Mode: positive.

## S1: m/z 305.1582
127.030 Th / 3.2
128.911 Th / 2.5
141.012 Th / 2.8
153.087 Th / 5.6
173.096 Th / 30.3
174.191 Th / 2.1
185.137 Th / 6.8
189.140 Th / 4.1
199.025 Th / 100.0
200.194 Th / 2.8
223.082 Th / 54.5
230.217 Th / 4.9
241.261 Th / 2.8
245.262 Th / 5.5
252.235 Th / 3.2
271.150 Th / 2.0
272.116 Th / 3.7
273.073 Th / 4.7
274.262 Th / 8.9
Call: The ion is C12H26NaO7+. Another ion of the same compound would help confirm this. Much of the strong signal is not assigned to this ion. Retention time: 2.6 min.

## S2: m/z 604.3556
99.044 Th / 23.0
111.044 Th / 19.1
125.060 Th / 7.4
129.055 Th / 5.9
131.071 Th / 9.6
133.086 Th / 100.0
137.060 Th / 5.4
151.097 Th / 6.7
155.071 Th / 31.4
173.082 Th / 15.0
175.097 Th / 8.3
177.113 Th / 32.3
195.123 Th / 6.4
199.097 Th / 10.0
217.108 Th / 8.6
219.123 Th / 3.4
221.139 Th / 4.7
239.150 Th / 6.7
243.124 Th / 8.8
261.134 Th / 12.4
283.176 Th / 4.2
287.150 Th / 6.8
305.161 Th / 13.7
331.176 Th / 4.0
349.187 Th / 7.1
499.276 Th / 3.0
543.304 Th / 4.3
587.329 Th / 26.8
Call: Ion C26H54NO14+, likely [M+NH4]+ of C26H50O14; structure open. Retention time: 2.3 min.
Peaks: 587.329: C26H51O14+ | 543.304: C24H47O13+ | 331.176: C16H27O7+ | 305.161: C14H25O7+ | 287.150: C14H23O6+ | 283.176: C12H27O7+ | 261.134: C12H21O6+ | 243.124: C12H19O5+ | 239.150: C10H23O6+ | 221.139: C10H21O5+ | 217.108: C10H17O5+ | 199.097: C10H15O4+ | 195.123: C8H19O5+ | 177.113: C8H17O4+ | 175.097: C8H15O4+ | 173.082: C8H13O4+ | 155.071: C8H11O3+ | 151.097: C6H15O4+ | 137.060: C8H9O2+ | 133.086: C6H13O3+ | 131.071: C6H11O3+ | 129.055: C6H9O3+ | 125.060: C7H9O2+ | 111.044: C6H7O2+ | 99.044: C5H7O2+

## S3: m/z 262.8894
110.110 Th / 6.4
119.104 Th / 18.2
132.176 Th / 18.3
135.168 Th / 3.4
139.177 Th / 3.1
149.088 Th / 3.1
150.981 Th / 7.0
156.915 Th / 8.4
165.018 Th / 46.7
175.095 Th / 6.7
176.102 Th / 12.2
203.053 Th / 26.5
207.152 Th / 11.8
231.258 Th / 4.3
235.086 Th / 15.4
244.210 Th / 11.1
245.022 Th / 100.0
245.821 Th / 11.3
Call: Likely inorganic or metal-containing ion. A better scan would help confirm this. Retention time: 2.1 min.

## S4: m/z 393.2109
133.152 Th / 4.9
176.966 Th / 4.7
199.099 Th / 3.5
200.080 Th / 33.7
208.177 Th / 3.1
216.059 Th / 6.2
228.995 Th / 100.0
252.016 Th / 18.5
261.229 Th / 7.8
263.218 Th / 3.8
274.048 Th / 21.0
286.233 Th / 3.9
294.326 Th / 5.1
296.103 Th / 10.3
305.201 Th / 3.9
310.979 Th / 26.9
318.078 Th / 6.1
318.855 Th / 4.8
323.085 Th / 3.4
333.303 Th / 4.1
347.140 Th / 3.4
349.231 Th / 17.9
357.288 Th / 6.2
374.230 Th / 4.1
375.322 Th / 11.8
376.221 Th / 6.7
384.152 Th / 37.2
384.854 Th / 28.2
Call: Best ion formula, uncertain: C16H34NaO9+. Another ion of the same compound would help confirm this. Much of the strong signal is not assigned to this ion. Retention time: 2.6 min.

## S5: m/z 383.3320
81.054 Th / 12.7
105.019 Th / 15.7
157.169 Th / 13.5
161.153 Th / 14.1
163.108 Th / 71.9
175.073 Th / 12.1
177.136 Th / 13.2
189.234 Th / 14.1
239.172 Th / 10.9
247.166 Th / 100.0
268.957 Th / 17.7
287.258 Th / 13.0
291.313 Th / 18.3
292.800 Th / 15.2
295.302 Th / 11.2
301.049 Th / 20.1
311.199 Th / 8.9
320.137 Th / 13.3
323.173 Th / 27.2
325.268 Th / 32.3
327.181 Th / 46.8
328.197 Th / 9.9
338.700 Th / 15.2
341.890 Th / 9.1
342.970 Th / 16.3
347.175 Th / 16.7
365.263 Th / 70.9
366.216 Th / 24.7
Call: Best ion formula, uncertain: C27H43O+. A better scan would help confirm this. Much of the strong signal is not assigned to this ion. Retention time: 2.0 min.

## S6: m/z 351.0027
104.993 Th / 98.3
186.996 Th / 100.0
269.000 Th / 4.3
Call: Probably not a sample metabolite as such: salt cluster ion, C8H12O8Na5+. Retention time: 2.7 min.

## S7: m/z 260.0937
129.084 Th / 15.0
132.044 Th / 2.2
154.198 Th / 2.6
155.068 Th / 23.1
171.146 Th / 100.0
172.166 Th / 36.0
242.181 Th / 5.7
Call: Best ion formula, uncertain: C9H19NNaO4S+. A better scan would help confirm this. Much of the strong signal is not assigned to this ion. Retention time: 2.7 min.

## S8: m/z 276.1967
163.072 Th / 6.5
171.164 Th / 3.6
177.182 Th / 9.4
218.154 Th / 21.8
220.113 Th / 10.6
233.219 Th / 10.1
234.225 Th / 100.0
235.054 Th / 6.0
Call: The ion is C17H26NO2+. A better scan would help confirm this. Much of the strong signal is not assigned to this ion. Retention time: 2.1 min.

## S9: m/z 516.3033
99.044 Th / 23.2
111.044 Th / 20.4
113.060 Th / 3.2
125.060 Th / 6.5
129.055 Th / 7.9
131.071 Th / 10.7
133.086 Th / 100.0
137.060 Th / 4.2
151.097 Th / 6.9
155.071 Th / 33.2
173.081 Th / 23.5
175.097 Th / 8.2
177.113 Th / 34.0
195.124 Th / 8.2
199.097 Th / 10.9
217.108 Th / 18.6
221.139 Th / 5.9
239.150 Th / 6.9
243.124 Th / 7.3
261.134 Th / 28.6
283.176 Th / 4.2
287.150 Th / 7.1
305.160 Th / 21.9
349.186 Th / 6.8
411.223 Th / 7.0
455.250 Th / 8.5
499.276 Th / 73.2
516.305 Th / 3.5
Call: Ion C22H46NO12+, likely [M+NH4]+ of C22H42O12; structure open. Retention time: 2.3 min.
Peaks: 516.305: C22H46NO12+ precursor | 499.276: C22H43O12+ | 455.250: C20H39O11+ | 411.223: C18H35O10+ | 283.176: C12H27O7+ | 261.134: C12H21O6+ | 243.124: C12H19O5+ | 239.150: C10H23O6+ | 221.139: C10H21O5+ | 217.108: C10H17O5+ | 199.097: C10H15O4+ | 195.124: C8H19O5+ | 177.113: C8H17O4+ | 175.097: C8H15O4+ | 173.081: C8H13O4+ | 155.071: C8H11O3+ | 151.097: C6H15O4+ | 137.060: C8H9O2+ | 133.086: C6H13O3+ | 131.071: C6H11O3+ | 129.055: C6H9O3+ | 125.060: C7H9O2+ | 111.044: C6H7O2+ | 99.044: C5H7O2+
Structure candidates for C22H42O12 [M+NH4]+, most likely first: OCCOCCOCCOCCOC1COC2C(OCCOCCOCCOCCO)COC12 11% | O=C(CCCCC(=O)OCCOCCOCCOCCO)OCCOCCOCCOCCO 5% | other 84%

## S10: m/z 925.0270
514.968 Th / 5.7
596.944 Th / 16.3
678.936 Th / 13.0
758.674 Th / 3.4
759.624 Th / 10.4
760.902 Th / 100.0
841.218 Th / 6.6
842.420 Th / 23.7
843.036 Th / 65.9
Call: Probably not a sample metabolite as such: salt cluster ion, C22H33O22Na12+. A better scan would help confirm this. Retention time: 2.7 min.

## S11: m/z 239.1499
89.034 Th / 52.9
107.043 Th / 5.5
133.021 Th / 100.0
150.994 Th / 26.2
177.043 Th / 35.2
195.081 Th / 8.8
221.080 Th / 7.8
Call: The ion is C10H23O6+. A better scan would help confirm this. Much of the strong signal is not assigned to this ion. Retention time: 2.4 min.

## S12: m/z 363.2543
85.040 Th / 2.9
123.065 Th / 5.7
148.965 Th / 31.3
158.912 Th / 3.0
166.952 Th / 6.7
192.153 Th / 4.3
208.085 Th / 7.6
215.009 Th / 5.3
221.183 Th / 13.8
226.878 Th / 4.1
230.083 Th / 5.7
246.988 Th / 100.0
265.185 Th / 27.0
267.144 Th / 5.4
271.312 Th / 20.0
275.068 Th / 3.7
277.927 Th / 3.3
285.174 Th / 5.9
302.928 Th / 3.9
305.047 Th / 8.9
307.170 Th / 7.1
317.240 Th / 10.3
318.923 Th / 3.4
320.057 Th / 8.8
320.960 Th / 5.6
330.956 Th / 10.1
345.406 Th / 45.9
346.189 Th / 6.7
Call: Best ion formula, uncertain: C22H35O4+. A better scan would help confirm this. Much of the strong signal is not assigned to this ion. Retention time: 2.0 min.

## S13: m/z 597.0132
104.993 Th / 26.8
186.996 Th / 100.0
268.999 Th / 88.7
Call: Probably not a sample metabolite as such: salt cluster ion, C14H21O14Na8+. Retention time: 2.6 min.

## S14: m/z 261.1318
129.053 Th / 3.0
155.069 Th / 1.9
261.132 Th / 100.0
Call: Best ion formula, uncertain: C10H22NaO6+. Retention time: 2.7 min.
Peaks: 261.132: C10H22NaO6+ precursor | 155.069: C6H12NaO3+ | 129.053: C4H10NaO3+

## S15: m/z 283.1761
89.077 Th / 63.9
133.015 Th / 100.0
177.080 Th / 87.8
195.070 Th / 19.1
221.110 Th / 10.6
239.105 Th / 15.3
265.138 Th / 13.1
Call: The ion is C12H27O7+. A better scan would help confirm this. Much of the strong signal is not assigned to this ion. Retention time: 2.4 min.

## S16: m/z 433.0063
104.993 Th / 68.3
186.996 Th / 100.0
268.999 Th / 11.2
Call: Probably not a sample metabolite as such: salt cluster ion, C10H15O10Na6+. Retention time: 2.6 min.

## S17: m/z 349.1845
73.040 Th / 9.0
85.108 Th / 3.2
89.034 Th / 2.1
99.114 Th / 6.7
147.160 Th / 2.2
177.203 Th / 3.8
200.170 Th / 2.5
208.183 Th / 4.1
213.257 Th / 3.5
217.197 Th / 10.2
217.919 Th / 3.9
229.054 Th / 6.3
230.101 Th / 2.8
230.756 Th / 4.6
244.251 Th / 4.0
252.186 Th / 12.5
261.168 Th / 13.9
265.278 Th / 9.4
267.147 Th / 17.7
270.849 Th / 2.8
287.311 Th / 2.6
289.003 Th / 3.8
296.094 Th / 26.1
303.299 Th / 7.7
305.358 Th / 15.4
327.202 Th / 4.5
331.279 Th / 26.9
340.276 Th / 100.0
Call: Best ion formula, uncertain: C14H30NaO8+. Another ion of the same compound would help confirm this. Much of the strong signal is not assigned to this ion. Retention time: 2.5 min.

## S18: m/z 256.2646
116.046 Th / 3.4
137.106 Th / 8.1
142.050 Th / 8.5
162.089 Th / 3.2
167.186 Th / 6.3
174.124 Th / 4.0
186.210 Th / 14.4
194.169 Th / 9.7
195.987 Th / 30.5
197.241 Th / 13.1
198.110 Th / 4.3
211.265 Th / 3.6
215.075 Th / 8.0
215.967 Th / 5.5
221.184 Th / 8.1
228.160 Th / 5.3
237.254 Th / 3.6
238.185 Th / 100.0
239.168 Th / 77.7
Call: Best ion formula, uncertain: C16H34NO+. A better scan would help confirm this. Much of the strong signal is not assigned to this ion. Retention time: 2.0 min.

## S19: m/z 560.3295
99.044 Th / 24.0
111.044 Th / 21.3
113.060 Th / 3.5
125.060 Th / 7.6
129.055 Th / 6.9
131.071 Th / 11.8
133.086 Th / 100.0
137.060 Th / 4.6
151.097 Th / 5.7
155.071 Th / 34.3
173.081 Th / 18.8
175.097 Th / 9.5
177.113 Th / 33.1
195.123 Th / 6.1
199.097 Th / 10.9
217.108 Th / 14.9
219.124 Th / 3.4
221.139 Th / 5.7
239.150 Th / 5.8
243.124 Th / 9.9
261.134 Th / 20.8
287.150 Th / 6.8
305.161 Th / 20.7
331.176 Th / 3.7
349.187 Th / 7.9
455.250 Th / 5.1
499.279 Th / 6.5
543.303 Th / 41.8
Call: Ion C24H50NO13+, likely [M+NH4]+ of C24H46O13; structure open. Retention time: 2.3 min.
Peaks: 543.303: C24H47O13+ | 499.279: C22H43O12+ | 455.250: C20H39O11+ | 305.161: C14H25O7+ | 287.150: C14H23O6+ | 261.134: C12H21O6+ | 243.124: C12H19O5+ | 239.150: C10H23O6+ | 221.139: C10H21O5+ | 217.108: C10H17O5+ | 199.097: C10H15O4+ | 195.123: C8H19O5+ | 177.113: C8H17O4+ | 175.097: C8H15O4+ | 173.081: C8H13O4+ | 155.071: C8H11O3+ | 151.097: C6H15O4+ | 137.060: C8H9O2+ | 133.086: C6H13O3+ | 131.071: C6H11O3+ | 129.055: C6H9O3+ | 125.060: C7H9O2+ | 111.044: C6H7O2+ | 99.044: C5H7O2+

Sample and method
Source: Homo sapiens
Instrument: LTQ Orbitrap Velos
Treatment: mock infection
Material: cells
Strain: HEK293T-ACE2
Data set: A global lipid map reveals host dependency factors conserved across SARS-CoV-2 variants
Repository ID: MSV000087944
